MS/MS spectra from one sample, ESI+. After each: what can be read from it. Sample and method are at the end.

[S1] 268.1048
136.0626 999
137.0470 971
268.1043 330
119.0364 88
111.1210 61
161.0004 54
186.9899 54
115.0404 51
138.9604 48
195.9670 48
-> Likely Adenosine, Nc1ncnc2c1ncn2C1OC(CO)C(O)C1O (C10H13N5O4, [M+H]+). Class: Purine nucleosides. Confidence 0.78. RT 42 s.
Ranked candidates for C10H13N5O4 [M+H]+: Adenosine, Nc1ncnc2c1ncn2C1OC(CO)C(O)C1O 0.78; other 0.22
Assigned peaks: m/z 268.1043 precursor; m/z 137.0470 C5H5N4O+; m/z 136.0626 C5H6N5+ protonated adenine; m/z 119.0364 C5H3N4+; m/z 115.0404 C5H7O3+

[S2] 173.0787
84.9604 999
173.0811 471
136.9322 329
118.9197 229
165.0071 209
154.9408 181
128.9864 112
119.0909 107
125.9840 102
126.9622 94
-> Likely inorganic or metal-containing ion. A better scan would help confirm this. Confidence 0.75. RT 59 s.

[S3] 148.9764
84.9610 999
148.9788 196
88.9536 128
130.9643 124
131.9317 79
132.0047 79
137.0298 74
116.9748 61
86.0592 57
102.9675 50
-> Likely inorganic or metal-containing ion. Confidence 0.80. RT 52 s.

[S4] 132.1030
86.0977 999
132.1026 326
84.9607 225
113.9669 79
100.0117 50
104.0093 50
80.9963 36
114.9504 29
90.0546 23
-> Tentatively Leucine, CC(C)CC(N)C(=O)O or a related isomer (C6H13NO2, [M+H]+). Class: Carboxylic acids and derivatives. Confidence 0.59. RT 48 s.
Ranked candidates for C6H13NO2 [M+H]+: Leucine, CC(C)CC(N)C(=O)O 0.59; Isoleucine, CCC(C)C(N)C(=O)O 0.07; other 0.34
Assigned peaks: m/z 132.1026 precursor; m/z 86.0977 C5H12N+

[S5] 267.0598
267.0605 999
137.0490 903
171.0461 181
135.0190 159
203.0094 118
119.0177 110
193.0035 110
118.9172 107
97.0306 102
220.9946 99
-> Mass differences fit C5H8O4 to 135.0190. Formula: undetermined. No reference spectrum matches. RT 37 s.

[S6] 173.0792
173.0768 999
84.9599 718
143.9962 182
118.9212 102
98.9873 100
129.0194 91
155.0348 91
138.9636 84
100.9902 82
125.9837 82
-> Likely inorganic or metal-containing ion. A better scan would help confirm this. Confidence 0.76. RT 51 s.

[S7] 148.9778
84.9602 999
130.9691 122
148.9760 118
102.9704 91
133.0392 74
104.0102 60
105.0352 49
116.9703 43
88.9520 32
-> Likely iron adduct ion: FeC2H7NO3+. Confidence 0.96. RT 55 s.

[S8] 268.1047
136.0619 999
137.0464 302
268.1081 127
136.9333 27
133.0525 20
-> Likely Adenosine, Nc1ncnc2c1ncn2C1OC(CO)C(O)C1O (C10H13N5O4, [M+H]+). Confidence 0.73. RT 43 s.
Ranked candidates for C10H13N5O4 [M+H]+: Adenosine, Nc1ncnc2c1ncn2C1OC(CO)C(O)C1O 0.73; other 0.27
Assigned peaks: m/z 268.1081 precursor; m/z 137.0464 C5H5N4O+; m/z 136.0619 C5H6N5+ protonated adenine

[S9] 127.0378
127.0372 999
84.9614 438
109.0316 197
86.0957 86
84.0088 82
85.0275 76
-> Mass differences fit C2H2O to 85.0275. By mass alone: 84.0088 C3H2NO2+. Formula: undetermined. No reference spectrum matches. RT 32 s.

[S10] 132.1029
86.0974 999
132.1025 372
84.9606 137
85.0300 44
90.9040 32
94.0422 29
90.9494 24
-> C6H14NO2+; most likely C6H13NO2 as [M+H]+. No structure assigned. Class: Carboxylic acids and derivatives. A better scan would help confirm this. Confidence 0.91. RT 46 s.
Ranked candidates for C6H13NO2 [M+H]+: Leucine, CC(C)CC(N)C(=O)O 0.44; Isoleucine, CCC(C)C(N)C(=O)O 0.06; other 0.50
Assigned peaks: m/z 132.1025 precursor; m/z 86.0974 C5H12N+

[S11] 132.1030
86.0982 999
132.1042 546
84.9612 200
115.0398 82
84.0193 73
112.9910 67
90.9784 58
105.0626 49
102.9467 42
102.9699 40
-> Mass differences fit CH2O2 to 86.0982. By mass alone: 86.0982 C5H12N+. Commonly read as 86.0982 (leucine or isoleucine immonium), though other structures fit. Ranked ion formulas (unconfirmed): C6H14NO2+ 0.27. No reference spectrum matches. RT 48 s.

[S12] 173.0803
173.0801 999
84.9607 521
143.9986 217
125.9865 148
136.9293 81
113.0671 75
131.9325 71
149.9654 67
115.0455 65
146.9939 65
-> Likely inorganic or metal-containing ion. A better scan would help confirm this. Confidence 0.76. RT 50 s.

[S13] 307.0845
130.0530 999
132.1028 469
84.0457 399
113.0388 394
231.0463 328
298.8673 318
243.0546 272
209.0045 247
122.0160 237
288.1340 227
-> By mass alone: 84.0457 C4H6NO+. Commonly read as 84.0457 (glutamate or glutamine fragment), though other structures fit. Formula: undetermined. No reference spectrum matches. RT 40 s.

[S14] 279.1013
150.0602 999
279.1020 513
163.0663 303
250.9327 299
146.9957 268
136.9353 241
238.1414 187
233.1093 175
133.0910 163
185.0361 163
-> Composition C10H19N2O5S+; not identified further. A better scan would help confirm this. RT 61 s.

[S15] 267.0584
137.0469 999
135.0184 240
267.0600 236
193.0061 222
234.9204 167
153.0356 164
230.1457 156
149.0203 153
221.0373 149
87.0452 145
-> By mass alone: 87.0452 C4H7O2+. Formula: undetermined. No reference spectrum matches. RT 39 s.

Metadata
Source: Mus musculus
Acquired on: maXis 4G
Study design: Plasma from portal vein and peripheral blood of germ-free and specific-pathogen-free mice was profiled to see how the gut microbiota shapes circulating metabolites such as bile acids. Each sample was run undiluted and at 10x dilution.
Setting: germ-free
Material: peripheral blood plasma
Extract: methanol
Dose: undiluted
Study: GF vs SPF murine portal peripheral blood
